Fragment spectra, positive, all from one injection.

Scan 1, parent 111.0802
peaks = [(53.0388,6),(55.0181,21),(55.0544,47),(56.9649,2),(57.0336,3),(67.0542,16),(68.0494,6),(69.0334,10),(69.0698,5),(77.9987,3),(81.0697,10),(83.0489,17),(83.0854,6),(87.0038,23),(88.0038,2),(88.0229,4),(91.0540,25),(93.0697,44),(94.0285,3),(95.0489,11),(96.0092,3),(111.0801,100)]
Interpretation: The ion is C7H11O+. A better scan would help confirm this. Retention time: 3.6 min.
Assigned peaks: 53.0388 = C4H5+; 55.0181 = C3H3O+; 55.0544 = C4H7+; 57.0336 = C3H5O+; 67.0542 = C5H7+; 69.0334 = C4H5O+; 69.0698 = C5H9+; 81.0697 = C6H9+; 83.0489 = C5H7O+; 83.0854 = C6H11+; 93.0697 = C7H9+; 95.0489 = C6H7O+; 111.0801 = precursor

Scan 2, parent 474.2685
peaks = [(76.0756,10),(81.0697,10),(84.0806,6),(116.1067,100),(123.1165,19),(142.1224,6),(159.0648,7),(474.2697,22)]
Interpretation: Tentative composition C23H40NO9+. Retention time: 3.6 min.
Assigned peaks: 76.0756 = C3H10NO+; 81.0697 = C6H9+; 84.0806 = C5H10N+; 116.1067 = C6H14NO+; 123.1165 = C9H15+; 142.1224 = C8H16NO+; 159.0648 = C7H11O4+; 474.2697 = precursor

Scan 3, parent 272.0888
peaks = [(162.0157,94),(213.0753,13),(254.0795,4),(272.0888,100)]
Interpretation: C13H15NNaO4+; most likely C13H15NO4 as [M+Na]+. No structure assigned. Another ion of the same compound would help confirm this. Retention time: 3.6 min.
Assigned peaks: 162.0157 = C6H5NNaO3+; 213.0753 = C11H12NNaO2+•; 272.0888 = precursor

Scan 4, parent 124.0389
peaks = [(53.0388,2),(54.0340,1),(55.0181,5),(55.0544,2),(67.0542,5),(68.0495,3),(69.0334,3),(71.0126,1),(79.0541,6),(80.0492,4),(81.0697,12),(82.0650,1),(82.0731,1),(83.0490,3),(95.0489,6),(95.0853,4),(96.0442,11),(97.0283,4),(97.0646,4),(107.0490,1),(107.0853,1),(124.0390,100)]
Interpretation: C6H6NO2+; most likely C6H5NO2 as [M+H]+. No structure assigned. Retention time: 3.7 min.

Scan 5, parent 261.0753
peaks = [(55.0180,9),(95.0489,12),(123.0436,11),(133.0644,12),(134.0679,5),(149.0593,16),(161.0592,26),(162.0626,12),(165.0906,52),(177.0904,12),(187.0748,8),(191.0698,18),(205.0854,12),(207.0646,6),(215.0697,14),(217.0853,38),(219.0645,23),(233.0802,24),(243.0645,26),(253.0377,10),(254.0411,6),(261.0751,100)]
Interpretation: The ion is C14H13O5+. Retention time: 3.7 min.
Assigned peaks: 55.0180 = C3H3O+; 95.0489 = C6H7O+; 123.0436 = C7H7O2+; 133.0644 = C9H9O+; 149.0593 = C9H9O2+; 161.0592 = C10H9O2+; 177.0904 = C11H13O2+; 187.0748 = C12H11O2+; 191.0698 = C11H11O3+; 205.0854 = C12H13O3+; 207.0646 = C11H11O4+; 215.0697 = C13H11O3+; 217.0853 = C13H13O3+; 219.0645 = C12H11O4+; 233.0802 = C13H13O4+; 243.0645 = C14H11O4+; 261.0751 = precursor

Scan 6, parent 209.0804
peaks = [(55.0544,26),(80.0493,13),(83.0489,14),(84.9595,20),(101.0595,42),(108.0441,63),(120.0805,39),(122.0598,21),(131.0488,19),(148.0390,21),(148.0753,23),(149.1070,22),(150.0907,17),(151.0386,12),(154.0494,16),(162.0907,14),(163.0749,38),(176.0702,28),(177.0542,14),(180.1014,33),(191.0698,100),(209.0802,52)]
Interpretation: Mass differences fit H2O to 191.0698, CH4O to 177.0542, CH2O2 to 163.0749. By mass alone: 154.0494 C7H8NO3+, 101.0595 C5H9O2+, 83.0489 C5H7O+, 80.0493 C5H6N+, 55.0544 C4H7+. Retention time: 3.7 min.

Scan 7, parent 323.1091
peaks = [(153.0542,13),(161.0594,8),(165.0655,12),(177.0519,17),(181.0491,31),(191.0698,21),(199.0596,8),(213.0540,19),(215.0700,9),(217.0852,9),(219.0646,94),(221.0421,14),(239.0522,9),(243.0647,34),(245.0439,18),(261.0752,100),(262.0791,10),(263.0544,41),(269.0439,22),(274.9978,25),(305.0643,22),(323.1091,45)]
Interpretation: C14H20NaO7+; most likely C14H20O7 as [M+Na]+. No structure assigned. Retention time: 3.7 min.

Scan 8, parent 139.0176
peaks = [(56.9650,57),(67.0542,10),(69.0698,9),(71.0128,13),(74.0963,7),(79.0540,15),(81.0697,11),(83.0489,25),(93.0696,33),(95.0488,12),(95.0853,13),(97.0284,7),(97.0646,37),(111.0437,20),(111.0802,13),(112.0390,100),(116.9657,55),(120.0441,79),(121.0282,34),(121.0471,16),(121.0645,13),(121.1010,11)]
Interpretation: No confident match or formula. Retention time: 3.7 min.

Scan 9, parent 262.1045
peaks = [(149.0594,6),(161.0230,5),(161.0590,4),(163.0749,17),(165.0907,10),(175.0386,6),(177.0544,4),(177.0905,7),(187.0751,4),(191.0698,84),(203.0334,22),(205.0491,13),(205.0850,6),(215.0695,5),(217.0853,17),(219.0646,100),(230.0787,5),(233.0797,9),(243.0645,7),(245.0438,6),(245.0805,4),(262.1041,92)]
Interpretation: The ion is C12H17NNaO4+. Another ion of the same compound would help confirm this. Retention time: 3.7 min.

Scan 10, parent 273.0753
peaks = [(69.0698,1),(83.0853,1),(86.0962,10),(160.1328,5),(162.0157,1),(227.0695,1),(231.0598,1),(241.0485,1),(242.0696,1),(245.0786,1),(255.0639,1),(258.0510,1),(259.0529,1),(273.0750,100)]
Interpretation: Mass differences fit H2O to 255.0639. By mass alone: 86.0962 C5H12N+, 69.0698 C5H9+. Commonly read as 86.0962 (leucine or isoleucine immonium), though other structures fit. Retention time: 3.8 min.

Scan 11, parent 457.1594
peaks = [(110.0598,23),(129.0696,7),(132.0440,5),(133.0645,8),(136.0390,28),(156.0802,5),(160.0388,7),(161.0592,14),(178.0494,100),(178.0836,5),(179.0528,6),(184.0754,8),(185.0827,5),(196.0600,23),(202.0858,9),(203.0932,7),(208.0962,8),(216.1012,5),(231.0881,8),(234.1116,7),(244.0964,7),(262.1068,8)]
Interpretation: Likely calcium adduct ion: CaC17H29N4O8+. Retention time: 3.8 min.

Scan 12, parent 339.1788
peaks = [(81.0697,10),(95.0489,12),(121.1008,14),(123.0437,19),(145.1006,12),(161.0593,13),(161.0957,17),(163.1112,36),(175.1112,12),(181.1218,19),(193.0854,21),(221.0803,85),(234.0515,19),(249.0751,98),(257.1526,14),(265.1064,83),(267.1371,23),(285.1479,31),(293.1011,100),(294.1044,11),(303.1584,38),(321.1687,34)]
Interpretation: Tentative composition C18H27O6+. Retention time: 3.8 min.
Assigned peaks: 81.0697 = C6H9+; 95.0489 = C6H7O+; 123.0437 = C7H7O2+; 145.1006 = C11H13+; 161.0593 = C10H9O2+; 161.0957 = C11H13O+; 163.1112 = C11H15O+; 175.1112 = C12H15O+; 181.1218 = C11H17O2+; 193.0854 = C11H13O3+; 221.0803 = C12H13O4+; 257.1526 = C17H21O2+; 265.1064 = C14H17O5+; 267.1371 = C18H19O2+; 285.1479 = C18H21O3+; 303.1584 = C18H23O4+; 321.1687 = C18H25O5+

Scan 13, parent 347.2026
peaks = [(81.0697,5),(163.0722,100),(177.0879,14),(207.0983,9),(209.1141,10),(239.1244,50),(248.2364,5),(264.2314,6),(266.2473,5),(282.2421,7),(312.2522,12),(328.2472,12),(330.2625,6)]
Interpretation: Tentatively COCNc1nc(N(COC)COC)nc(N(COC)COC)n1 (C13H26N6O5, [M+H]+). Retention time: 3.8 min.
Ranked candidates for C13H26N6O5 [M+H]+: COCNc1nc(N(COC)COC)nc(N(COC)COC)n1 (65%); none of these (35%)
Assigned peaks: 81.0697 = C6H9+; 163.0722 = C6H7N6+; 177.0879 = C7H9N6+

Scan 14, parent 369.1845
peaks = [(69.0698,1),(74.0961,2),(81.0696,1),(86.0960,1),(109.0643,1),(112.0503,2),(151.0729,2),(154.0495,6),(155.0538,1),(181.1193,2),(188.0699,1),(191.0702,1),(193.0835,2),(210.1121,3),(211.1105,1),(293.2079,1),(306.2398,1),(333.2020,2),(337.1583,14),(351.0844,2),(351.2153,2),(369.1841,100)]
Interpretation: Tentatively COCNc1nc(N(COC)COC)nc(N(COC)COC)n1 (C13H26N6O5, [M+Na]+). Another ion of the same compound would help confirm this. Retention time: 3.8 min.
Assigned peaks: 69.0698 = C5H9+; 74.0961 = C4H12N+; 81.0696 = C6H9+; 86.0960 = C5H12N+; 109.0643 = C7H9O+; 112.0503 = C4H6N3O+; 154.0495 = C7H8NO3+; 337.1583 = C12H22N6NaO4+; 369.1841 = precursor

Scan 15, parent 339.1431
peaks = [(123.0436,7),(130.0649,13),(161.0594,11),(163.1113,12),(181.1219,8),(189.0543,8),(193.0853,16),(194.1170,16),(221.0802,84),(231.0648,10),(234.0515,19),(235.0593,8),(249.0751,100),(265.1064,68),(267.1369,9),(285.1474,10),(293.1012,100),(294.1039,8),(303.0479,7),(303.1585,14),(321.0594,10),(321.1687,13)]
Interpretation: Tentative composition C17H23O7+. Retention time: 3.8 min.
Assigned peaks: 123.0436 = C7H7O2+; 161.0594 = C10H9O2+; 163.1113 = C11H15O+; 181.1219 = C11H17O2+; 189.0543 = C11H9O3+; 193.0853 = C11H13O3+; 221.0802 = C12H13O4+; 234.0515 = C12H10O5+•; 235.0593 = C12H11O5+; 249.0751 = C13H13O5+; 265.1064 = C14H17O5+; 293.1012 = C15H17O6+

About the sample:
Source: Alternaria
Acquired on: Q Exactive
Study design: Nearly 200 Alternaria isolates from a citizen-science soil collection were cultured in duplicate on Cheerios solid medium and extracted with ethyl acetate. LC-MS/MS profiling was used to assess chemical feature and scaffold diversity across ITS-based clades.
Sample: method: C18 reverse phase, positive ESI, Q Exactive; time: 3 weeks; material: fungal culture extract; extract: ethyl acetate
Data set: Chemical and Genetic Fungal Diversity
Keywords: LCMS, ALTERNARIA
MassIVE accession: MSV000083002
